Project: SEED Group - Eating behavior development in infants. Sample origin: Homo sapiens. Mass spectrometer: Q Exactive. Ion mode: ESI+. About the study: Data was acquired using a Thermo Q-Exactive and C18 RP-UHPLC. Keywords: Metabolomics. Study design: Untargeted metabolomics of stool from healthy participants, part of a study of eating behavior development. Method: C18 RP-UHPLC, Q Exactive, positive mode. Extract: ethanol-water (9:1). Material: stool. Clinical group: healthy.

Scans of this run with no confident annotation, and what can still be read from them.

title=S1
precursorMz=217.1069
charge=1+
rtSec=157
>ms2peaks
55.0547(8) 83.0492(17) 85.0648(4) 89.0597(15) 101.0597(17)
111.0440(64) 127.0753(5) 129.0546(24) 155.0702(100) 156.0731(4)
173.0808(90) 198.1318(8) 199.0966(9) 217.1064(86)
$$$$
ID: [M+H]+ of C10H16O5; best candidate, uncertain: Lactone G (AA-DEG), O=C1CCCCC(=O)OCCOCCO1. Confidence 0.62.
Candidates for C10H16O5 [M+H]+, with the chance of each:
  Lactone G (AA-DEG), O=C1CCCCC(=O)OCCOCCO1 (0.62)
  none of these (0.38)
Peaks:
  m/z 55.0547 C4H7+
  m/z 83.0492 C5H7O+
  m/z 85.0648 C5H9O+
  m/z 89.0597 C4H9O2+
  m/z 101.0597 C5H9O2+
  m/z 111.0440 C6H7O2+
  m/z 127.0753 C7H11O2+ (C3H6O3 lost)
  m/z 129.0546 C6H9O3+ (C4H8O2 lost)
  m/z 155.0702 C8H11O3+ (C2H6O2 lost)
  m/z 173.0808 C8H13O4+ (C2H4O lost)
  m/z 199.0966 C10H15O4+ (H2O lost)
  m/z 217.1064 C10H17O5+ precursor

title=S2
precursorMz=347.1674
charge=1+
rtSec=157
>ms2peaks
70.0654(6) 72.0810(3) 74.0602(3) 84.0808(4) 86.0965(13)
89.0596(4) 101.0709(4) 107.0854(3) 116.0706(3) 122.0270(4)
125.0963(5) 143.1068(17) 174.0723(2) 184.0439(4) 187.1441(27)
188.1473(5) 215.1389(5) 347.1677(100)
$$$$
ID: Ranked ion formulas (unconfirmed): C12H23N6O6+ (84% of fragment height). Small ions: 143.1068 C8H15O2+, 125.0963 C8H13O+, 116.0706 C5H10NO2+, 107.0854 C8H11+, 101.0709 C4H9N2O+, 89.0596 C4H9O2+, 86.0965 C5H12N+, 84.0808 C5H10N+, 74.0602 C3H8NO+, 72.0810 C4H10N+, 70.0654 C4H8N+. Often a marker: 86.0965 (leucine or isoleucine immonium), 84.0808 (lysine or pipecolate immonium), 70.0654 (proline immonium); isomers are possible.

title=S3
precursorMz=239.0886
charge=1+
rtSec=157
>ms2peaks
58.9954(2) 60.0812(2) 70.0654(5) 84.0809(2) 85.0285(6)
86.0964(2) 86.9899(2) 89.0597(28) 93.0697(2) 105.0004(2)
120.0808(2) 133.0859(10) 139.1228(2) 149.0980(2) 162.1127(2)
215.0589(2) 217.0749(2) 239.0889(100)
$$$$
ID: Small ions: 120.0808 C8H10N+, 93.0697 C7H9+, 89.0597 C4H9O2+, 86.0964 C5H12N+, 85.0285 C4H5O2+, 84.0809 C5H10N+, 70.0654 C4H8N+. Often a marker: 89.0597 (polyethylene glycol unit), 85.0285 (the acylcarnitine marker), 70.0654 (proline immonium); isomers are possible.

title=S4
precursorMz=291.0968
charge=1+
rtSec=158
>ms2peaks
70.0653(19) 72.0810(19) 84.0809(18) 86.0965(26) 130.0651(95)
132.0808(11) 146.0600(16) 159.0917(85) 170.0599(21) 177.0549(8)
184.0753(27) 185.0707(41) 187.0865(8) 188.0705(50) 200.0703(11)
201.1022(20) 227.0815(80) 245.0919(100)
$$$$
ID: [M+H]+ of C14H14N2O5; best candidate, uncertain: Malonyltryptophan, O=C(O)CC(=O)NC(Cc1c[nH]c2ccccc12)C(=O)O. Likely class: Carboxylic acids and derivatives. Confidence 0.58.
Candidates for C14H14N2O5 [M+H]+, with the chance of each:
  Malonyltryptophan, O=C(O)CC(=O)NC(Cc1c[nH]c2ccccc12)C(=O)O (0.58)
  none of these (0.42)
Peaks:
  m/z 70.0653 C4H8N+
  m/z 72.0810 C4H10N+
  m/z 84.0809 C5H10N+
  m/z 130.0651 C9H8N+
  m/z 132.0808 C9H10N+
  m/z 146.0600 C9H8NO+
  m/z 159.0917 C10H11N2+
  m/z 170.0599 C11H8NO+
  m/z 177.0549 C10H9O3+
  m/z 184.0753 C12H10NO+
  m/z 185.0707 C11H9N2O+
  m/z 187.0865 C11H11N2O+
  m/z 188.0705 C11H10NO2+
  m/z 200.0703 C12H10NO2+ (C2H5NO3 lost)
  m/z 201.1022 C12H13N2O+ (C2H2O4 lost)
  m/z 227.0815 C13H11N2O2+ (CH2O2 + H2O lost)
  m/z 245.0919 C13H13N2O3+ (CH2O2 lost)

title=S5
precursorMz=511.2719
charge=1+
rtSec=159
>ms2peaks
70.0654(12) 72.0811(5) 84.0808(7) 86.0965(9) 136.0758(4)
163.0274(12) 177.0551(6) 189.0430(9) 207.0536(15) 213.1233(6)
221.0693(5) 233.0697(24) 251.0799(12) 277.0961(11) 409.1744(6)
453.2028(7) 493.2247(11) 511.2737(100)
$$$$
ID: Small ions: 136.0758 C8H10NO+, 86.0965 C5H12N+, 84.0808 C5H10N+, 72.0811 C4H10N+, 70.0654 C4H8N+. Often a marker: 136.0758 (tyrosine immonium), 86.0965 (leucine or isoleucine immonium), 84.0808 (lysine or pipecolate immonium); isomers are possible.

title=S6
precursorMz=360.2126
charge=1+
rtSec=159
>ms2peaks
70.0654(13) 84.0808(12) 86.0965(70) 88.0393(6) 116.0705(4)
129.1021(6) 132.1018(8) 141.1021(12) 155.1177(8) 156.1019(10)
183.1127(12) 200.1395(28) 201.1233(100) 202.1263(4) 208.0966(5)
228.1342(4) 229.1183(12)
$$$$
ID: [M+H]+ of C16H29N3O6; a weak lead is Leu-Asp-Ile, CCC(C)C(NC(=O)C(CC(=O)O)NC(=O)C(N)CC(C)C)C(=O)O or something close to it. Confidence 0.50.
Candidates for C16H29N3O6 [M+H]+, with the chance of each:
  Leu-Asp-Ile, CCC(C)C(NC(=O)C(CC(=O)O)NC(=O)C(N)CC(C)C)C(=O)O (0.10)
  Ile-Asp-Ile, CCC(C)C(N)C(=O)NC(CC(=O)O)C(=O)NC(C(=O)O)C(C)CC (0.08)
  Leu-Asp-Leu, CC(C)CC(N)C(=O)NC(CC(=O)O)C(=O)NC(CC(C)C)C(=O)O (0.06)
  Ile-Asp-Leu, CCC(C)C(N)C(=O)NC(CC(=O)O)C(=O)NC(CC(C)C)C(=O)O (0.04)
  none of these (0.72)
Peaks:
  m/z 70.0654 C4H8N+
  m/z 84.0808 C5H10N+
  m/z 86.0965 C5H12N+
  m/z 88.0393 C3H6NO2+
  m/z 116.0705 C5H10NO2+
  m/z 129.1021 C6H13N2O+
  m/z 132.1018 C6H14NO2+
  m/z 141.1021 C7H13N2O+
  m/z 155.1177 C8H15N2O+
  m/z 156.1019 C8H14NO2+
  m/z 183.1127 C9H15N2O2+
  m/z 200.1395 C9H18N3O2+
  m/z 201.1233 C9H17N2O3+
  m/z 228.1342 C10H18N3O3+
  m/z 229.1183 C10H17N2O4+

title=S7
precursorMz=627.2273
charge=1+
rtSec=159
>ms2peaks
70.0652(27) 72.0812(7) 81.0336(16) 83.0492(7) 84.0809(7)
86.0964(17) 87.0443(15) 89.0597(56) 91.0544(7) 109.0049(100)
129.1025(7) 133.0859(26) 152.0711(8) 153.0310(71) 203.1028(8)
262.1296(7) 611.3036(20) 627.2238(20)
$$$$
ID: Small ions: 152.0711 C8H10NO2+, 129.1025 C6H13N2O+, 91.0544 C7H7+, 89.0597 C4H9O2+, 87.0443 C4H7O2+, 86.0964 C5H12N+, 84.0809 C5H10N+, 83.0492 C5H7O+, 81.0336 C5H5O+, 72.0812 C4H10N+, 70.0652 C4H8N+. Often a marker: 89.0597 (polyethylene glycol unit), 86.0964 (leucine or isoleucine immonium), 70.0652 (proline immonium); isomers are possible.

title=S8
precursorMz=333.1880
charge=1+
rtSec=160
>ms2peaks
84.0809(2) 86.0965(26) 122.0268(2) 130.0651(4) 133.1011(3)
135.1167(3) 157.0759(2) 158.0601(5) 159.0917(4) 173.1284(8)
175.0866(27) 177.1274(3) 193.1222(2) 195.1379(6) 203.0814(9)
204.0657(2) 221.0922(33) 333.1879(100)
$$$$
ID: Small ions: 135.1167 C10H15+, 130.0651 C9H8N+, 86.0965 C5H12N+, 84.0809 C5H10N+. Often a marker: 86.0965 (leucine or isoleucine immonium); isomers are possible.

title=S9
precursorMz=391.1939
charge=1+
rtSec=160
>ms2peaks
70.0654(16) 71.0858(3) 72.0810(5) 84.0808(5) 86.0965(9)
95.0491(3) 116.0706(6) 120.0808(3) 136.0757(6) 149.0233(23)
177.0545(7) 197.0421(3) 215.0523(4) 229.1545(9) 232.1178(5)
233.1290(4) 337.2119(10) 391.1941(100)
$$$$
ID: Best ion formula, uncertain: C17H28N4NaO5+. Another ion of the same compound would help confirm this. Confidence 0.68.
Peaks:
  m/z 70.0654 C4H8N+
  m/z 71.0858 C5H11+
  m/z 72.0810 C4H10N+
  m/z 84.0808 C5H10N+
  m/z 86.0965 C5H12N+
  m/z 95.0491 C6H7O+
  m/z 116.0706 C5H10NO2+
  m/z 120.0808 C8H10N+
  m/z 136.0757 C8H10NO+
  m/z 149.0233 C8H5O3+
  m/z 177.0545 C10H9O3+
  m/z 197.0421 C7H10NaO5+
  m/z 229.1545 C11H21N2O3+
  m/z 232.1178 C10H18NO5+
  m/z 391.1941 C17H28N4NaO5+ precursor

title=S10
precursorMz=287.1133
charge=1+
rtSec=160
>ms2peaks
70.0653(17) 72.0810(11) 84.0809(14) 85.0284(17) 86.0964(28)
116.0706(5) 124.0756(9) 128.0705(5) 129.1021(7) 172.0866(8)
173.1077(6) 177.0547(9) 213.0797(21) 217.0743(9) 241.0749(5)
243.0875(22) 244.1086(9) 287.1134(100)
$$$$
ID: Likely formula C14H14N4O3 ([M+H]+, ion C14H15N4O3+). Confidence 0.75.
Candidates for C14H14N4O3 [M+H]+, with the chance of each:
  10-(2-hydroxyethyl)-7,8-dimethylbenzo[g]pteridine-2,4-dione, Cc1cc2nc3c(=O)[nH]c(=O)nc-3n(CCO)c2cc1C (0.14)
  none of these (0.86)
Peaks:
  m/z 70.0653 C4H8N+
  m/z 72.0810 C4H10N+
  m/z 84.0809 C5H10N+
  m/z 85.0284 C4H5O2+
  m/z 116.0706 C5H10NO2+
  m/z 124.0756 C7H10NO+
  m/z 128.0705 C6H10NO2+
  m/z 172.0866 C10H10N3+
  m/z 173.1077 C11H13N2+
  m/z 177.0547 C10H9O3+
  m/z 217.0743 C12H11NO3+•
  m/z 243.0875 C12H11N4O2+ (C2H4O lost)
  m/z 244.1086 C13H14N3O2+ (HNCO lost)
  m/z 287.1134 C14H15N4O3+ precursor

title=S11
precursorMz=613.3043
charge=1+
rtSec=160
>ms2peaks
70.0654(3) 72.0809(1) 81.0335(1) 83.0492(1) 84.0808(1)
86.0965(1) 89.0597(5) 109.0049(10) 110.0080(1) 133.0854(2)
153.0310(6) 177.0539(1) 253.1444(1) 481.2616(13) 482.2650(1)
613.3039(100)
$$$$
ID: Best ion formula, uncertain: C35H41N4O6+. A better scan would help confirm this. Confidence 0.65.
Peaks:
  m/z 70.0654 C4H8N+
  m/z 72.0809 C4H10N+
  m/z 81.0335 C5H5O+
  m/z 83.0492 C5H7O+
  m/z 84.0808 C5H10N+
  m/z 86.0965 C5H12N+
  m/z 177.0539 C10H9O3+
  m/z 481.2616 C30H33N4O2+
  m/z 613.3039 C35H41N4O6+ precursor

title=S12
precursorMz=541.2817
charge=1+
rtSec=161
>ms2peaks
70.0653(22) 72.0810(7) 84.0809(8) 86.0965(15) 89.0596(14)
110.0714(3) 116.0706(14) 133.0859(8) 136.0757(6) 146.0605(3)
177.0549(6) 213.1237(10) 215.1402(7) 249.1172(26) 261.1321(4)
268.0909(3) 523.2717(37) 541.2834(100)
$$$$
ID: Mass differences fit H2O to 523.2717. Small ions: 136.0757 C8H10NO+, 116.0706 C5H10NO2+, 89.0596 C4H9O2+, 86.0965 C5H12N+, 84.0809 C5H10N+, 72.0810 C4H10N+, 70.0653 C4H8N+. Often a marker: 136.0757 (tyrosine immonium), 89.0596 (polyethylene glycol unit), 86.0965 (leucine or isoleucine immonium); isomers are possible.

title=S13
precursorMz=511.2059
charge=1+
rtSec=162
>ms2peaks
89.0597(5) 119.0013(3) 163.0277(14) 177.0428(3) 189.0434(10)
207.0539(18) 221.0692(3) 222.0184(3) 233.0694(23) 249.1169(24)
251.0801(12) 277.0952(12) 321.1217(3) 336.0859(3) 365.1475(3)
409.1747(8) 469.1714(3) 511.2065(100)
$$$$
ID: Mass differences fit C6H10O4 to 365.1475. Small ions: 89.0597 C4H9O2+. Often a marker: 89.0597 (polyethylene glycol unit); isomers are possible.

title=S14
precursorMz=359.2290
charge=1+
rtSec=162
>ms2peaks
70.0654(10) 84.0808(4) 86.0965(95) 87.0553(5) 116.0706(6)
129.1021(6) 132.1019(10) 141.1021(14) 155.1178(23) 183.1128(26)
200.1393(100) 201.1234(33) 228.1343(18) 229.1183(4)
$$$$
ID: [M+H]+ of C16H30N4O5; a weak lead is Asn-Leu-Ile, CCC(C)C(NC(=O)C(CC(C)C)NC(=O)C(N)CC(N)=O)C(=O)O or something close to it. Likely class: Polypeptides. Confidence 0.52.
Peaks:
  m/z 70.0654 C4H8N+
  m/z 84.0808 C5H10N+
  m/z 86.0965 C5H12N+
  m/z 87.0553 C3H7N2O+
  m/z 116.0706 C5H10NO2+
  m/z 129.1021 C6H13N2O+
  m/z 132.1019 C6H14NO2+
  m/z 141.1021 C7H13N2O+
  m/z 155.1178 C8H15N2O+
  m/z 183.1128 C9H15N2O2+
  m/z 200.1393 C9H18N3O2+
  m/z 201.1234 C9H17N2O3+
  m/z 228.1343 C10H18N3O3+
  m/z 229.1183 C10H17N2O4+

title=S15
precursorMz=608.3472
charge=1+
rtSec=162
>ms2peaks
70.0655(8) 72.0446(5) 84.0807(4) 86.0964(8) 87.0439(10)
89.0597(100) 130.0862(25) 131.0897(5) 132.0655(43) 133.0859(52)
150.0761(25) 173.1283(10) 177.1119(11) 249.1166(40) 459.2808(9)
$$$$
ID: Ion formula C25H54NO15+; adduct and structure open. Likely class: Organooxygen compounds. A better scan would help confirm this. Confidence 0.91.
Peaks:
  m/z 87.0439 C4H7O2+
  m/z 89.0597 C4H9O2+
  m/z 150.0761 C5H12NO4+
  m/z 177.1119 C8H17O4+
  m/z 459.2808 C20H43O11+

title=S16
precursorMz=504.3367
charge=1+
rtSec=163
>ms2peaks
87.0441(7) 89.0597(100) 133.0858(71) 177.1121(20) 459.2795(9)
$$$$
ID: [M+NH4]+ of C22H46O11; best candidate, uncertain: CCOCCOCCOCCOCCOCCOCCOCCOCCOCCOCCO. Likely class: Organooxygen compounds. Confidence 0.64.
Candidates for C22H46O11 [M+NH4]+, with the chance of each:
  CCOCCOCCOCCOCCOCCOCCOCCOCCOCCOCCO (0.64)
  OCCOCCOCCOCCOCCCCOCCOCCOCCOCCOCCO (0.03)
  none of these (0.33)
Peaks:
  m/z 87.0441 C4H7O2+
  m/z 89.0597 C4H9O2+
  m/z 177.1121 C8H17O4+
  m/z 459.2795 C20H43O11+ (C2H7N lost)

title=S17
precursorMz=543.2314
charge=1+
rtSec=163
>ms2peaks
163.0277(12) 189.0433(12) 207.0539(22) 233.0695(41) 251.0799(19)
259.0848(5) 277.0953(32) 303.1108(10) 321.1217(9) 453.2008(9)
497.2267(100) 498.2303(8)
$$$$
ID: Best ion formula, uncertain: C26H36N2NaO9+. Another ion of the same compound would help confirm this. Confidence 0.69.
Peaks:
  m/z 189.0433 C11H6N2Na+
  m/z 207.0539 C11H8N2NaO+
  m/z 251.0799 C13H12N2NaO2+
  m/z 259.0848 C15H12N2NaO+
  m/z 277.0953 C15H14N2NaO2+
  m/z 303.1108 C17H16N2NaO2+
  m/z 321.1217 C17H18N2NaO3+
  m/z 497.2267 C25H34N2NaO7+ (CH2O2 lost)

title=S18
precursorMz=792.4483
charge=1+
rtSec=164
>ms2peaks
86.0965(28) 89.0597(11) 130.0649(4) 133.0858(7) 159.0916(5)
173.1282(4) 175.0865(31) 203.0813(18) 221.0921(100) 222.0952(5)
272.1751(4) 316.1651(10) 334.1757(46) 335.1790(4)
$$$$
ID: Small ions: 159.0916 C10H11N2+, 89.0597 C4H9O2+, 86.0965 C5H12N+. Often a marker: 86.0965 (leucine or isoleucine immonium); isomers are possible.

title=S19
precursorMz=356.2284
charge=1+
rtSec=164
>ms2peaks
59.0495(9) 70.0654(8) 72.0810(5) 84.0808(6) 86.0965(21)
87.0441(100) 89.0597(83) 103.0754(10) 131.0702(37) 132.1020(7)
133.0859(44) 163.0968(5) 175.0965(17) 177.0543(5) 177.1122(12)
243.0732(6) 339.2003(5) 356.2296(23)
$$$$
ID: Best ion formula, uncertain: C15H34NO8+. Confidence 0.59.
Peaks:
  m/z 59.0495 C3H7O+
  m/z 87.0441 C4H7O2+
  m/z 89.0597 C4H9O2+
  m/z 103.0754 C5H11O2+
  m/z 131.0702 C6H11O3+
  m/z 163.0968 C7H15O4+
  m/z 175.0965 C8H15O4+
  m/z 177.0543 C10H9O3+
  m/z 177.1122 C8H17O4+
  m/z 339.2003 C15H31O8+ (NH3 lost)
  m/z 356.2296 C15H34NO8+ precursor

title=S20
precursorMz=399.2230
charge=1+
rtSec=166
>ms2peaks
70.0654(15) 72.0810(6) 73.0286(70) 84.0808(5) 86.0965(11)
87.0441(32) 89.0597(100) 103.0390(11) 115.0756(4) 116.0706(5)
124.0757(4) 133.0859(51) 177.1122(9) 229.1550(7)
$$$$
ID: Ranked ion formulas (unconfirmed): C18H31N4O6+ (100% of fragment height). Small ions: 116.0706 C5H10NO2+, 103.0390 C4H7O3+, 89.0597 C4H9O2+, 87.0441 C4H7O2+, 86.0965 C5H12N+, 73.0286 C3H5O2+, 72.0810 C4H10N+, 70.0654 C4H8N+. Often a marker: 89.0597 (polyethylene glycol unit); isomers are possible.

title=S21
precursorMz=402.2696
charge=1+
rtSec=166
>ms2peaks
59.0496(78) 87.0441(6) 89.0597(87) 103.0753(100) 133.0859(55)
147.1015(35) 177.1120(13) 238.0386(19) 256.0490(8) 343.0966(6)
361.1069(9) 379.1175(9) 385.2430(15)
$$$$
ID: [M+NH4]+ of C17H36O9; best candidate, uncertain: COCCOCCOCCOCCOCCOCCOCCOCCO. Likely class: Organooxygen compounds. Confidence 0.69.
Candidates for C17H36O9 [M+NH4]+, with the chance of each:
  COCCOCCOCCOCCOCCOCCOCCOCCO (0.69)
  none of these (0.31)
Peaks:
  m/z 59.0496 C3H7O+
  m/z 87.0441 C4H7O2+
  m/z 89.0597 C4H9O2+
  m/z 103.0753 C5H11O2+
  m/z 147.1015 C7H15O3+
  m/z 177.1120 C8H17O4+
  m/z 385.2430 C17H37O9+ (NH3 lost)

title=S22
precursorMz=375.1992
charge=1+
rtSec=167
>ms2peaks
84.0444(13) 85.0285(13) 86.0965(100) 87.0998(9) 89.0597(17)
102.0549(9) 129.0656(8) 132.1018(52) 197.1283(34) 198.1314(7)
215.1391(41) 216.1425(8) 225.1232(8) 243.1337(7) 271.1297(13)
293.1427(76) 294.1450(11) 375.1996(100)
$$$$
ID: Small ions: 129.0656 C5H9N2O2+, 102.0549 C4H8NO2+, 89.0597 C4H9O2+, 86.0965 C5H12N+, 85.0285 C4H5O2+, 84.0444 C4H6NO+. Often a marker: 89.0597 (polyethylene glycol unit), 86.0965 (leucine or isoleucine immonium); isomers are possible.

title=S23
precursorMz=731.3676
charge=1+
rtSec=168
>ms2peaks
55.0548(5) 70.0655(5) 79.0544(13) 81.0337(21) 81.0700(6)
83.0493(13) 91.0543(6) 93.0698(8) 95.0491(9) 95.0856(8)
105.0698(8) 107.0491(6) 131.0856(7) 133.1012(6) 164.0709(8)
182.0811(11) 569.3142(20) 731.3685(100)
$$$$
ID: Mass differences fit C6H10O5 to 569.3142. Small ions: 131.0856 C10H11+, 105.0698 C8H9+, 95.0856 C7H11+, 93.0698 C7H9+, 91.0543 C7H7+, 83.0493 C5H7O+, 81.0700 C6H9+, 81.0337 C5H5O+, 79.0544 C6H7+, 70.0655 C4H8N+, 55.0548 C4H7+. Often a marker: 91.0543 (benzyl or tropylium), 70.0655 (proline immonium); isomers are possible.

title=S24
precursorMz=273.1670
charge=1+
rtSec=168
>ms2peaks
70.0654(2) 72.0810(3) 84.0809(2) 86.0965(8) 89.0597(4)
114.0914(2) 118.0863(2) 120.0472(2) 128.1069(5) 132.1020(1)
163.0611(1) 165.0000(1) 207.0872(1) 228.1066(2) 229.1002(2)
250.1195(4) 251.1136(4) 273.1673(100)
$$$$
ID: Small ions: 114.0914 C6H12NO+, 89.0597 C4H9O2+, 86.0965 C5H12N+, 84.0809 C5H10N+, 72.0810 C4H10N+, 70.0654 C4H8N+. Often a marker: 89.0597 (polyethylene glycol unit), 86.0965 (leucine or isoleucine immonium), 84.0809 (lysine or pipecolate immonium); isomers are possible.

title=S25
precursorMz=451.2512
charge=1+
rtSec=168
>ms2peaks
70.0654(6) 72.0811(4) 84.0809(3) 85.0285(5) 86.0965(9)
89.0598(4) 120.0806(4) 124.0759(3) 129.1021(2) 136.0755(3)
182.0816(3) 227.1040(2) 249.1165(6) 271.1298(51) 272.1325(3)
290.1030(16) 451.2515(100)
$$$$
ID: Small ions: 124.0759 C7H10NO+, 120.0806 C8H10N+, 89.0598 C4H9O2+, 86.0965 C5H12N+, 85.0285 C4H5O2+, 84.0809 C5H10N+, 72.0811 C4H10N+, 70.0654 C4H8N+. Often a marker: 86.0965 (leucine or isoleucine immonium); isomers are possible.
